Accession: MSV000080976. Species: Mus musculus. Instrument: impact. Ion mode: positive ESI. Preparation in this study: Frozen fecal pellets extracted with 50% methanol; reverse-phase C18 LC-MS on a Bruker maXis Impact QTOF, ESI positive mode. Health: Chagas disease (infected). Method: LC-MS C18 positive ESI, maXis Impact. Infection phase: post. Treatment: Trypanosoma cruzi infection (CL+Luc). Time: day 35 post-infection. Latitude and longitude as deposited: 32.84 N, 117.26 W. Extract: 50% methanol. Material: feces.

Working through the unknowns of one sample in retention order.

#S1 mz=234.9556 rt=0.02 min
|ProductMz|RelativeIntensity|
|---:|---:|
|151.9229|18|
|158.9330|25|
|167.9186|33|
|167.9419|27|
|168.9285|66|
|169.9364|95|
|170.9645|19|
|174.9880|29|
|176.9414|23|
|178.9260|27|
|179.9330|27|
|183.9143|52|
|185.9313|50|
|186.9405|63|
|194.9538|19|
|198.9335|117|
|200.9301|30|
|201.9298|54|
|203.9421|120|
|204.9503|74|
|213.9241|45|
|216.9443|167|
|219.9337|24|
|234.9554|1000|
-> Likely inorganic or metal-containing ion. (p = 0.80)

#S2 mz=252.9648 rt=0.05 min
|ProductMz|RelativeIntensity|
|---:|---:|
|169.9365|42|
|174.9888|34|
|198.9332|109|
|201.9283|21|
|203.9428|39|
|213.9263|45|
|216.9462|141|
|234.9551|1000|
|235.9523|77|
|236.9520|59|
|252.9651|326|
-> Likely inorganic or metal-containing ion. (p = 0.80)

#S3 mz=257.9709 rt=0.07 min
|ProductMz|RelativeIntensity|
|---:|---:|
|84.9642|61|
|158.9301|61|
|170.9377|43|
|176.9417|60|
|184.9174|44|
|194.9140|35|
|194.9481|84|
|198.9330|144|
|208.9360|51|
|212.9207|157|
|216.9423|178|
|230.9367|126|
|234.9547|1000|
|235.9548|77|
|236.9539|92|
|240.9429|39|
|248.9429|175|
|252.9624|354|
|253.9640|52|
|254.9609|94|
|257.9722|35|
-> Likely inorganic or metal-containing ion. (p = 0.80)

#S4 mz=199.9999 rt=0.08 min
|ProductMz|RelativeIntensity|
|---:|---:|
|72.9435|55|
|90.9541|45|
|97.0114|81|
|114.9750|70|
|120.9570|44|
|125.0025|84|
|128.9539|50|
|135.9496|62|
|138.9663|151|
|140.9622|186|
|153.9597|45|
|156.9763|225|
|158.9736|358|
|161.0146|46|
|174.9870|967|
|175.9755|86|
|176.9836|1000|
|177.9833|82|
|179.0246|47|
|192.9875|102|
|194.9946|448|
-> Likely inorganic or metal-containing ion. (p = 0.80)

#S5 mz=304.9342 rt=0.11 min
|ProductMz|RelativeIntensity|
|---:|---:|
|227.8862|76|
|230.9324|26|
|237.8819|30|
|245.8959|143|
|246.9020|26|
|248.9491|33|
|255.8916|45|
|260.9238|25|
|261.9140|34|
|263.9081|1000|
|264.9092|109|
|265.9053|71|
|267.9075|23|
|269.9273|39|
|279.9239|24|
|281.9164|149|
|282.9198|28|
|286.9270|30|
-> Likely inorganic or metal-containing ion. (p = 0.80)

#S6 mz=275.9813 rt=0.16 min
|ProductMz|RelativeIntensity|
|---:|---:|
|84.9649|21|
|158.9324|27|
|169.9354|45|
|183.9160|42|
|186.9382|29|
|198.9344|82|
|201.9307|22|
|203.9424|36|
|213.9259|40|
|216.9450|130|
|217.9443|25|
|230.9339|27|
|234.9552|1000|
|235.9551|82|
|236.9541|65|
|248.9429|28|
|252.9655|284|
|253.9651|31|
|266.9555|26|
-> Likely inorganic or metal-containing ion. (p = 0.80)

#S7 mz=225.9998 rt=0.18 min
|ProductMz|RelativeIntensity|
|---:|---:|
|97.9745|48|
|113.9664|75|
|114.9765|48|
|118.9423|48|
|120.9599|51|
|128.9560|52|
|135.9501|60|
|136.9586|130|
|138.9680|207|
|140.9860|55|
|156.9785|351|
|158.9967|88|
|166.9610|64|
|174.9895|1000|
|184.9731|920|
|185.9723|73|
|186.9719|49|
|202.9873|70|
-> Likely inorganic or metal-containing ion. (p = 0.80)

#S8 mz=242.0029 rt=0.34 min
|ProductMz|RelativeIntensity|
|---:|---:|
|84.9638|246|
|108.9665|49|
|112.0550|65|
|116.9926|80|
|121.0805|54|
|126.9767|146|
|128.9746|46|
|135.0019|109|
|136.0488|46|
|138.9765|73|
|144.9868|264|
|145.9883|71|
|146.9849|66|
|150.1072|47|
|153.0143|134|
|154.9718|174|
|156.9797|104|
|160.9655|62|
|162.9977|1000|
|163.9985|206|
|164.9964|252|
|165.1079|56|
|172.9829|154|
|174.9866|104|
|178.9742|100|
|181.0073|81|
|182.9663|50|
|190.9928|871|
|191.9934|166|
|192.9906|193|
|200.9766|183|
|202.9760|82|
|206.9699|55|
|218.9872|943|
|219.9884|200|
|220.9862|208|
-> Likely inorganic or metal-containing ion. (p = 0.80)

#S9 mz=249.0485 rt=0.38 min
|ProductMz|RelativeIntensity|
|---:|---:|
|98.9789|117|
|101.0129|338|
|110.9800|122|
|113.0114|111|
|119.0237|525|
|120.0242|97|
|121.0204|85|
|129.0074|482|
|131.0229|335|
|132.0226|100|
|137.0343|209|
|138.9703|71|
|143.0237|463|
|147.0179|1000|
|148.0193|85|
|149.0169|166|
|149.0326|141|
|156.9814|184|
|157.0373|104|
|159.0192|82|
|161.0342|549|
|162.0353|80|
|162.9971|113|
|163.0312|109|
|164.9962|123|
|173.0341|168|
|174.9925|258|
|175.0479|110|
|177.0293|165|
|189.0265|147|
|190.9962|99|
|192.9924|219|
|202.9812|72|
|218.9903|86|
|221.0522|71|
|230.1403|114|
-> Reads as calcium adduct ion (CaC11H14N2Cl+). (p = 0.58)

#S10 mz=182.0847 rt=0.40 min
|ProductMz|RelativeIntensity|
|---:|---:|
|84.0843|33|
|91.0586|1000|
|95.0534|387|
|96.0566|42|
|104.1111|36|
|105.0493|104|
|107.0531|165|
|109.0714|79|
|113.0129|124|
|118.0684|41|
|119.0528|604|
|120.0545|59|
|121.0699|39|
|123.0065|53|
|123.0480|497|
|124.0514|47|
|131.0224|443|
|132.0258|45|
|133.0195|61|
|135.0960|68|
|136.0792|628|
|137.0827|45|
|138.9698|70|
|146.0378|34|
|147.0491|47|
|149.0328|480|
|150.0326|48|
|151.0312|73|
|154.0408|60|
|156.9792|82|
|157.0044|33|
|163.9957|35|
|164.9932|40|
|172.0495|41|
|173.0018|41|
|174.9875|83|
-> Mass differences fit CH2O2 to 136.0792, C2H5NO2 to 107.0531. Candidate ion formulas, none certain: C6H16NO3S+ 0.41.

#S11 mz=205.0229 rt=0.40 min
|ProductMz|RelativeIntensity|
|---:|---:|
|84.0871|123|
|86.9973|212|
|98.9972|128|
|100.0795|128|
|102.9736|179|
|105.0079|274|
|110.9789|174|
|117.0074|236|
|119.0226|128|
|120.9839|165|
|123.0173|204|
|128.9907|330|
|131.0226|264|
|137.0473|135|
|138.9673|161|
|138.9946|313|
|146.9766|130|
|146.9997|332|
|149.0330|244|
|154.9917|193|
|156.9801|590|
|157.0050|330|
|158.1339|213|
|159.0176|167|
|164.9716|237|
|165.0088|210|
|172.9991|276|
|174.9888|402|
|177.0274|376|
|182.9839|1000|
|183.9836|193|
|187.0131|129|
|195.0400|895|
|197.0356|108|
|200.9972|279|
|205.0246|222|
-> Reads as iron adduct ion (FeC6H15NOS+). (p = 0.96)

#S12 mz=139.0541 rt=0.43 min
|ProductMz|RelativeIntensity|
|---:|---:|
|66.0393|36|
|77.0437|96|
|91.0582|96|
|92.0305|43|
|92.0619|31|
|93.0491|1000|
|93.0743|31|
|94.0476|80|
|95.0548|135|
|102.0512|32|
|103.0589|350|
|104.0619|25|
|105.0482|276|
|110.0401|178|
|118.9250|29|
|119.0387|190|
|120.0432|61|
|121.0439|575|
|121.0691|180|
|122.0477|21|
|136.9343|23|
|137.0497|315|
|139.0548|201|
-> Mass differences fit H2O to 121.0439, CH2O2 to 93.0491.

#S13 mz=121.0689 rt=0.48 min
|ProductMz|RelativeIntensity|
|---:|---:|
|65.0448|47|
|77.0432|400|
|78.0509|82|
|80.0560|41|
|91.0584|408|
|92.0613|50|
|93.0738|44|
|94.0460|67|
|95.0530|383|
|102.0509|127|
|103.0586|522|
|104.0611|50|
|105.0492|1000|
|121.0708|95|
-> Best ion formula, uncertain: C5H13OS+. This scan alone may not settle the call. (p = 0.63).
Annotated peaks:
- m/z 103.0586 C5H11S+ (loss of H2O)
- m/z 91.0584 C4H11S+ (loss of CH2O)
- m/z 77.0432 C3H9S+ (loss of C2H4O)

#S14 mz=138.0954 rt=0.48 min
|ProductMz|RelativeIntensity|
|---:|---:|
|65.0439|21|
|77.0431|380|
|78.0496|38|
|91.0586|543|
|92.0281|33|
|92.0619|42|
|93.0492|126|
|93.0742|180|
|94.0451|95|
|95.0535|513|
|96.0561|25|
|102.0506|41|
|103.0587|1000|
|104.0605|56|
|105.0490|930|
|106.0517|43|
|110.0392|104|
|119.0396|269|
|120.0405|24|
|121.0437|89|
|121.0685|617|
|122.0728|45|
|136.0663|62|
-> Best ion formula, uncertain: C5H16NOS+. Another ion of the same compound would help confirm this. (p = 0.70).
Annotated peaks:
- m/z 121.0685 C5H13OS+ (loss of NH3)
- m/z 103.0587 C5H11S+ (loss of H2O + NH3)
- m/z 91.0586 C4H11S+ (loss of CH5NO)
- m/z 77.0431 C3H9S+ (loss of C2H7NO)

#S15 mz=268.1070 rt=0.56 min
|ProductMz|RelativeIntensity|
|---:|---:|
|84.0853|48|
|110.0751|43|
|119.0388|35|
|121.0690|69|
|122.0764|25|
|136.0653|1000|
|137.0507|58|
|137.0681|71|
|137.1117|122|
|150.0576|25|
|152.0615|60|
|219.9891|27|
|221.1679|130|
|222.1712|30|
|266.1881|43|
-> Ion formula C10H14N5O4+; adduct and structure open. This scan alone may not settle the call. Some main peaks are unassigned, so the spectrum may be mixed.

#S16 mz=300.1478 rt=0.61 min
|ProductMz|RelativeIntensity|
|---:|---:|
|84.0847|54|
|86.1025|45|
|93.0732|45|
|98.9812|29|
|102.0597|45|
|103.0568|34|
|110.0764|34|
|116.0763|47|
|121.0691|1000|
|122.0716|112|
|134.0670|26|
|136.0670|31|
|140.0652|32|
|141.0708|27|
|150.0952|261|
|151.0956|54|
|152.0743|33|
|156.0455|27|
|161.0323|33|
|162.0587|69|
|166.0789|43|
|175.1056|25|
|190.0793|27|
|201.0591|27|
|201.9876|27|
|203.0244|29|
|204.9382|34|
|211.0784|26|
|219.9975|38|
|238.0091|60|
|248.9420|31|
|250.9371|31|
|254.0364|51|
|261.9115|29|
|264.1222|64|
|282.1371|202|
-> Best ion formula, uncertain: C14H22NO6+. This scan alone may not settle the call. Some main peaks are unassigned, so the spectrum may be mixed.
